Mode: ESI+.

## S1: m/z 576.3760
+++, over 33%:
89.0603 [C4H9O2+], 133.0860, 479.3940 [C26H55O7+ (H3NO3S lost)]
++, 8 to 33%:
85.1017 [C6H13+], 177.1121 [C8H17O4+], 283.1749 [C12H27O7+], 285.2788 [C18H37O2+], 480.3974
+, up to 8%:
83.0862 [C6H11+], 87.0446 [C4H7O2+], 90.0636, 97.1016 [C7H13+], 117.0912 [C6H13O2+], 496.4214
What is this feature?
Tentatively CCCCCCCCCCCCCCOCCOCCOCCOCCOCCOCCOS(=O)(=O)O or a related isomer (C26H54O10S, [M+NH4]+). Likely class: Organic sulfuric acids and derivatives. Confidence 0.54. Retention time: 6.0 min.
Chance of each structure for C26H54O10S [M+NH4]+: 54% CCCCCCCCCCCCCCOCCOCCOCCOCCOCCOCCOS(=O)(=O)O | 46% other

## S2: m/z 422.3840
+++, over 33%:
89.0603, 133.0860, 195.1227 [C8H19O5+]
++, 8 to 33%:
85.1017 [C6H13+], 107.0706 [C4H11O3+], 177.1121, 405.3575 [C23H49O5+ (NH3 lost)]
+, up to 8%:
90.0645, 151.0965 [C6H15O4+], 196.1261, 387.3259, 406.3604
What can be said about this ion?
Tentatively 2-[2-[2-(2-pentadecoxyethoxy)ethoxy]ethoxy]ethanol, CCCCCCCCCCCCCCCOCCOCCOCCOCCO or a related isomer (C23H48O5, [M+NH4]+). Likely class: Organooxygen compounds. Confidence 0.52. Retention time: 5.9 min.
Chance of each structure for C23H48O5 [M+NH4]+: 52% 2-[2-[2-(2-pentadecoxyethoxy)ethoxy]ethoxy]ethanol, CCCCCCCCCCCCCCCOCCOCCOCCOCCO | 48% other

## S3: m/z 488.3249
+++, over 33%:
89.0602 [C4H9O2+], 133.0860, 195.1226 [C8H19O5+], 391.3415 [C22H47O5+ (H3NO3S lost)]
++, 8 to 33%:
85.1017 [C6H13+], 177.1120 [C8H17O4+], 392.3448
+, up to 8%:
90.0635, 107.0706 [C4H11O3+], 151.0965 [C6H15O4+], 196.1262
Best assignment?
[M+NH4]+ of C22H46O8S; probably CCCCCCCCCCCCCCOCCOCCOCCOCCOS(=O)(=O)O or a near isomer. Likely class: Organic sulfuric acids and derivatives. Confidence 0.74. Retention time: 6.0 min.
Chance of each structure for C22H46O8S [M+NH4]+: 74% CCCCCCCCCCCCCCOCCOCCOCCOCCOS(=O)(=O)O | 26% other

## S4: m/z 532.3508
+++, over 33%:
89.0602 [C4H9O2+], 133.0860, 435.3679 [C24H51O6+ (H3NO3S lost)]
++, 8 to 33%:
85.1017 [C6H13+], 177.1121 [C8H17O4+], 239.1488 [C10H23O6+], 436.3713
+, up to 8%:
83.0861 [C6H11+], 90.0635, 97.1016 [C7H13+], 134.0894, 151.0965 [C6H15O4+], 285.2786 [C18H37O2+]
Which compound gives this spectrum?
Tentatively CCCCCCCCCCCCCCOCCOCCOCCOCCOCCOS(=O)(=O)O or a related isomer (C24H50O9S, [M+NH4]+). Likely class: Organic sulfuric acids and derivatives. Confidence 0.59. Retention time: 6.0 min.
Chance of each structure for C24H50O9S [M+NH4]+: 59% CCCCCCCCCCCCCCOCCOCCOCCOCCOCCOS(=O)(=O)O | 41% other

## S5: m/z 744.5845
+++, over 33%:
89.0602 [C4H9O2+], 133.0860
++, 8 to 33%:
85.1017 [C6H13+], 87.0446 [C4H7O2+], 117.0912 [C6H13O2+], 177.1121 [C8H17O4+]
+, up to 8%:
83.0861 [C6H11+], 90.0635, 97.1016 [C7H13+], 313.3094 [C20H41O2+]
Identity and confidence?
Tentatively CCCCCCCCCCCCCCCCOCCOCCOCCOCCOCCOCCOCCOCCOCCOCCOCCO or a related isomer (C38H78O12, [M+NH4]+). Likely class: Organooxygen compounds. Confidence 0.62. Retention time: 6.0 min.
Chance of each structure for C38H78O12 [M+NH4]+: 62% CCCCCCCCCCCCCCCCOCCOCCOCCOCCOCCOCCOCCOCCOCCOCCOCCO | 38% other

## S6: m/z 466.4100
+++, over 33%:
89.0602, 133.0860
++, 8 to 33%:
85.1017 [C6H13+], 177.1121, 239.1487 [C10H23O6+], 449.3832 [C25H53O6+ (NH3 lost)], 450.3870
+, up to 8%:
90.0635, 97.1016 [C7H13+], 134.0894, 151.0965 [C6H15O4+]
Identity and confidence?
Tentatively CCCCCCCCCCCCCCCOCCOCCOCCOCCOCCO or a related isomer (C25H52O6, [M+NH4]+). Likely class: Organooxygen compounds. Confidence 0.54. Retention time: 5.9 min.
Chance of each structure for C25H52O6 [M+NH4]+: 54% CCCCCCCCCCCCCCCOCCOCCOCCOCCOCCO | 46% other

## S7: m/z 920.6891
+++, over 33%:
89.0602 [C4H9O2+], 133.0860
++, 8 to 33%:
85.1017 [C6H13+], 87.0446 [C4H7O2+], 117.0912 [C6H13O2+], 177.1121 [C8H17O4+]
+, up to 8%:
83.0861 [C6H11+], 97.1016 [C7H13+], 131.0704 [C6H11O3+]
Annotation?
Tentatively CCCCCCCCCCCCCCCCOCCOCCOCCOCCOCCOCCOCCOCCOCCOCCOCCOCCOCCOCCOCCO or a related isomer (C46H94O16, [M+NH4]+). Likely class: Organooxygen compounds. Confidence 0.51. Retention time: 5.9 min.
Chance of each structure for C46H94O16 [M+NH4]+: 37% CCCCCCCCCCCCCCCCOCCOCCOCCOCCOCCOCCOCCOCCOCCOCCOCCOCCOCCOCCOCCO | 63% other

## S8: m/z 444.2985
+++, over 33%:
89.0602 [C4H9O2+], 133.0860, 151.0965 [C6H15O4+], 347.3154 [C20H43O4+ (H3NO3S lost)]
++, 8 to 33%:
85.1017 [C6H13+], 348.3188
+, up to 8%:
83.0862 [C6H11+], 90.0636, 95.0496 [C6H7O+], 107.0706 [C4H11O3+], 152.0999
Best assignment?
[M+NH4]+ of C20H42O7S; probably 2-[2-(2-tetradecoxyethoxy)ethoxy]ethyl hydrogen sulfate, CCCCCCCCCCCCCCOCCOCCOCCOS(=O)(=O)O or a near isomer. Likely class: Organic sulfuric acids and derivatives. Confidence 0.72. Retention time: 5.9 min.
Chance of each structure for C20H42O7S [M+NH4]+: 72% 2-[2-(2-tetradecoxyethoxy)ethoxy]ethyl hydrogen sulfate, CCCCCCCCCCCCCCOCCOCCOCCOS(=O)(=O)O | 28% other

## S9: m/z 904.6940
+++, over 33%:
115.1121 [C7H15O+], 117.0913 [C6H13O2+], 173.1536 [C10H21O2+]
++, 8 to 33%:
87.0446 [C4H7O2+], 89.0603 [C4H9O2+], 101.0965 [C6H13O+], 133.0861, 174.1572, 175.1329 [C9H19O3+], 231.1953 [C13H27O3+], 447.3468 [C28H47O4+]
+, up to 8%:
85.1018 [C6H13+], 97.1017 [C7H13+], 99.0809 [C6H11O+], 115.0757 [C6H11O2+], 116.1153, 177.1123 [C8H17O4+], 233.1782
Which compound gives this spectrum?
Tentative composition C46H98NO15+. Confidence 0.66. Retention time: 5.9 min.
Chance of each structure for C46H94O15 [M+NH4]+: 43% CCCCOCC(C)OCC(C)OCC(C)OCC(C)OCC(C)OCC(C)OCC(C)OCC(C)OCC(C)OCC(C)OCC(C)OCC(C)OCC(C)OCC(C)O | 9% CCCCOC(C)COC(C)COC(C)COC(C)COC(C)COC(C)COC(C)COC(C)COC(C)COC(C)COC(C)COC(C)COC(C)COC(C)CO | 48% other

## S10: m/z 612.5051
+++, over 33%:
89.0602, 133.0860
++, 8 to 33%:
85.1017 [C6H13+], 177.1121
+, up to 8%:
83.0861 [C6H11+], 87.0446 [C4H7O2+], 90.0635, 97.1016 [C7H13+], 111.1172 [C8H15+], 117.0913 [C6H13O2+], 134.0893, 313.3098 [C20H41O2+], 371.2272 [C16H35O9+], 595.4775 [C32H67O9+ (NH3 lost)]
Which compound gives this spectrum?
Tentatively CCCCCCCCCCCCCCCCOCCOCCOCCOCCOCCOCCOCCOCCO or a related isomer (C32H66O9, [M+NH4]+). Likely class: Organooxygen compounds. Confidence 0.54. Retention time: 6.0 min.
Chance of each structure for C32H66O9 [M+NH4]+: 54% CCCCCCCCCCCCCCCCOCCOCCOCCOCCOCCOCCOCCOCCO | 46% other

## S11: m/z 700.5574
+++, over 33%:
89.0602 [C4H9O2+], 133.0860
++, 8 to 33%:
85.1017 [C6H13+], 87.0446 [C4H7O2+], 117.0912 [C6H13O2+], 177.1121 [C8H17O4+]
+, up to 8%:
83.0861 [C6H11+], 90.0635, 97.1016 [C7H13+], 131.0704 [C6H11O3+], 313.3096 [C20H41O2+], 683.5307 [C36H75O11+ (NH3 lost)]
What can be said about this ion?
Tentatively CCCCCCCCCCCCCCCCOCCOCCOCCOCCOCCOCCOCCOCCOCCOCCO or a related isomer (C36H74O11, [M+NH4]+). Likely class: Organooxygen compounds. Confidence 0.51. Retention time: 6.0 min.
Chance of each structure for C36H74O11 [M+NH4]+: 51% CCCCCCCCCCCCCCCCOCCOCCOCCOCCOCCOCCOCCOCCOCCOCCO | 49% other

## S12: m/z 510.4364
+++, over 33%:
89.0602, 133.0860
++, 8 to 33%:
85.1017 [C6H13+], 177.1121, 283.1748 [C12H27O7+], 493.4093 [C27H57O7+ (NH3 lost)]
+, up to 8%:
90.0635, 97.1016 [C7H13+], 134.0893, 299.2938, 494.4132
Best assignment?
Tentatively CCCCCCCCCCCCCCCOCCOCCOCCOCCOCCOCCO or a related isomer (C27H56O7, [M+NH4]+). Likely class: Organooxygen compounds. Confidence 0.51. Retention time: 5.9 min.
Chance of each structure for C27H56O7 [M+NH4]+: 51% CCCCCCCCCCCCCCCOCCOCCOCCOCCOCCOCCO | 49% other

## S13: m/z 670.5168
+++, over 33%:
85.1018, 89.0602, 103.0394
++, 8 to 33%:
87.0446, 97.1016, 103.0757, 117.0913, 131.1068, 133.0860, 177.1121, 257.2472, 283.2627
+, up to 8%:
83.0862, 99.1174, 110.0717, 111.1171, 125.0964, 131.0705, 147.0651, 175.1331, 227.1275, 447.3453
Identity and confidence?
Fragments with one fitting formula: 131.0705 C6H11O3+, 125.0964 C8H13O+, 117.0913 C6H13O2+, 111.1171 C8H15+, 103.0757 C5H11O2+, 103.0394 C4H7O3+, 99.1174 C7H15+, 97.1016 C7H13+, 89.0602 C4H9O2+, 87.0446 C4H7O2+, 85.1018 C6H13+, 83.0862 C6H11+. Possible markers: 89.0602 (polyethylene glycol unit). No formula scored well. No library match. Retention time: 5.9 min.

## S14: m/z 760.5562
+++, over 33%:
171.1379 [C10H19O2+]
++, 8 to 33%:
89.0602, 172.1413
+, up to 8%:
85.1017 [C6H13+], 87.0446 [C4H7O2+], 117.0913 [C6H13O2+], 133.0860, 189.1121 [C9H17O4+], 227.1272, 760.5591 [precursor]
Identity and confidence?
Tentative composition C41H78NO11+. Confidence 0.57. Retention time: 6.0 min.

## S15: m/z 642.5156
+++, over 33%:
89.0602 [C4H9O2+], 133.0860
++, 8 to 33%:
85.1017 [C6H13+], 143.1066 [C8H15O2+], 177.1120 [C8H17O4+]
+, up to 8%:
83.0861 [C6H11+], 87.0446 [C4H7O2+], 90.0634, 97.1016 [C7H13+], 117.0912 [C6H13O2+], 134.0894, 299.2940 [C19H39O2+], 415.2537 [C18H39O10+], 625.4913 [C33H69O10+ (NH3 lost)]
Which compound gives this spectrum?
Tentatively CCCCCCCCCCCCCCCOCCOCCOCCOCCOCCOCCOCCOCCOCCO or a related isomer (C33H68O10, [M+NH4]+). Likely class: Organooxygen compounds. Confidence 0.52. Retention time: 5.9 min.
Chance of each structure for C33H68O10 [M+NH4]+: 52% CCCCCCCCCCCCCCCOCCOCCOCCOCCOCCOCCOCCOCCOCCO | 48% other

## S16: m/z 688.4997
+++, over 33%:
85.0766, 89.0602, 97.1017 [C7H13+], 125.0962 [C8H13O+], 189.1120 [C9H17O4+], 227.1276 [C12H19O4+], 397.2222, 415.2330 [C21H35O8+], 483.3680 [C28H51O6+]
++, 8 to 33%:
81.0705 [C6H9+], 83.0861 [C6H11+], 87.0446 [C4H7O2+], 87.0923, 95.0859 [C7H11+], 110.0715, 112.0873, 117.0912 [C6H13O2+], 133.0859, 228.1311, 484.3698, 653.4615 [C37H65O9+ (H2O + NH3 lost)], 654.4673
Annotation?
Tentative composition C37H70NO10+. Retention time: 6.0 min.

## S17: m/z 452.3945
+++, over 33%:
89.0602, 133.0860
++, 8 to 33%:
85.1017 [C6H13+], 177.1121, 239.1487 [C10H23O6+], 435.3683 [C24H51O6+ (NH3 lost)], 436.3720
+, up to 8%:
83.0859 [C6H11+], 87.0446 [C4H7O2+], 90.0635, 97.1015 [C7H13+], 134.0893, 151.0965 [C6H15O4+], 285.2791
What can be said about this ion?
Tentatively CCCCCCCCCCCCCCOCCOCCOCCOCCOCCO or a related isomer (C24H50O6, [M+NH4]+). Likely class: Organooxygen compounds. Confidence 0.54. Retention time: 6.0 min.
Chance of each structure for C24H50O6 [M+NH4]+: 54% CCCCCCCCCCCCCCOCCOCCOCCOCCOCCO | 46% other

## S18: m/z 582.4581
+++, over 33%:
89.0602 [C4H9O2+], 103.0394 [C4H7O3+]
++, 8 to 33%:
85.1017 [C6H13+], 87.0446 [C4H7O2+], 97.1016 [C7H13+], 103.0757 [C5H11O2+], 131.0704 [C6H11O3+], 133.0860, 147.0652 [C6H11O4+], 177.1121 [C8H17O4+], 283.2629 [C18H35O2+]
+, up to 8%:
83.0861 [C6H11+], 101.0602 [C5H9O2+], 111.1172 [C8H15+], 117.0911 [C6H13O2+], 147.1014 [C7H15O3+], 175.0966 [C8H15O4+], 191.0912 [C8H15O5+], 235.1178 [C10H19O6+], 284.2662, 313.3094 [C20H41O2+], 341.1806 [C14H29O9+]
Identity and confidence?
Tentatively CCCCCCCCCCCCCCCCOCCOCCOCCOCCOCCOCCOCC(=O)O or a related isomer (C30H60O9, [M+NH4]+). Likely class: Carboxylic acids and derivatives. Confidence 0.64. Retention time: 5.9 min.
Chance of each structure for C30H60O9 [M+NH4]+: 64% CCCCCCCCCCCCCCCCOCCOCCOCCOCCOCCOCCOCC(=O)O | 36% other

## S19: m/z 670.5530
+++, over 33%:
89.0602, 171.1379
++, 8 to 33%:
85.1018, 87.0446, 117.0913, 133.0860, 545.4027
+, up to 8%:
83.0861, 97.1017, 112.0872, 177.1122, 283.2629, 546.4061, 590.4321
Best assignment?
Fragments with one fitting formula: 117.0913 C6H13O2+, 89.0602 C4H9O2+, 87.0446 C4H7O2+, 85.1018 C6H13+. Possible markers: 89.0602 (polyethylene glycol unit). No formula scored well. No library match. Retention time: 6.0 min.

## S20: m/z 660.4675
+++, over 33%:
83.0861 [C6H11+], 89.0602, 125.0962 [C8H13O+], 143.0703 [C7H11O3+], 175.0965 [C8H15O4+], 189.1121 [C9H17O4+], 199.0963 [C10H15O4+], 213.1120 [C11H17O4+], 227.1276 [C12H19O4+], 369.1906, 387.2009 [C19H31O8+], 625.4295 [C35H61O9+ (H2O + NH3 lost)]
++, 8 to 33%:
81.0705 [C6H9+], 85.1017 [C6H13+], 87.0445 [C4H7O2+], 95.0860 [C7H11+], 97.1016 [C7H13+], 111.0807 [C7H11O+], 133.0861, 455.3348, 469.3516 [C27H49O6+ (C8H17NO4 lost)], 483.3680 [C28H51O6+ (C7H15NO4 lost)]
Best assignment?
Tentative composition C35H66NO10+. Retention time: 5.9 min.

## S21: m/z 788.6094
+++, over 33%:
89.0602 [C4H9O2+], 133.0860
++, 8 to 33%:
85.1017 [C6H13+], 87.0446 [C4H7O2+], 117.0912 [C6H13O2+], 177.1121 [C8H17O4+]
+, up to 8%:
83.0861 [C6H11+], 90.0635, 97.1016 [C7H13+], 111.1171 [C8H15+], 131.0704 [C6H11O3+], 313.3092
What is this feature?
Tentatively CCCCCCCCCCCCCCCCOCCOCCOCCOCCOCCOCCOCCOCCOCCOCCOCCOCCO or a related isomer (C40H82O13, [M+NH4]+). Likely class: Organooxygen compounds. Confidence 0.52. Retention time: 6.0 min.
Chance of each structure for C40H82O13 [M+NH4]+: 38% CCCCCCCCCCCCCCCCOCCOCCOCCOCCOCCOCCOCCOCCOCCOCCOCCOCCO | 5% CCCCCCCCC(CCCCCC)COCCOCCOCCOCCOCCOCCOCCOCCOCCOCCOCCOCCO | 4% CCCCCCCCCCCCC(CC)COCCOCCOCCOCCOCCOCCOCCOCCOCCOCCOCCOCCO | 53% other

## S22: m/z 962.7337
+++, over 33%:
115.1120 [C7H15O+], 117.0912 [C6H13O2+], 173.1536 [C10H21O2+]
++, 8 to 33%:
87.0446 [C4H7O2+], 89.0602 [C4H9O2+], 101.0965 [C6H13O+], 115.0757 [C6H11O2+], 174.1570, 175.1329 [C9H19O3+], 231.1954 [C13H27O3+], 311.2942 [C20H39O2+], 447.3457 [C28H47O4+]
+, up to 8%:
97.1018 [C7H13+], 99.0809 [C6H11O+], 116.1153, 133.0859, 159.1382 [C9H19O2+], 233.1745 [C12H25O4+], 312.2981
Identity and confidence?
Tentative composition C49H104NO16+. Confidence 0.50. Retention time: 6.0 min.
Chance of each structure for C49H100O16 [M+NH4]+: 13% CCCCOCC(C)OCC(C)OCC(C)OCC(C)OCC(C)OCC(C)OCC(C)OCC(C)OCC(C)OCC(C)OCC(C)OCC(C)OCC(C)OCC(C)OCC(C)O (in silico) | 87% other

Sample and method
Source given for the study: environmental samples
MS platform: Q Exactive
Study design: The design compares surface locations and body sites by untargeted metabolomics.
Preparation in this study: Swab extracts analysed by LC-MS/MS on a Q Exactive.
Material: car surface swab
Project: MS Human habitat Group 3
Repository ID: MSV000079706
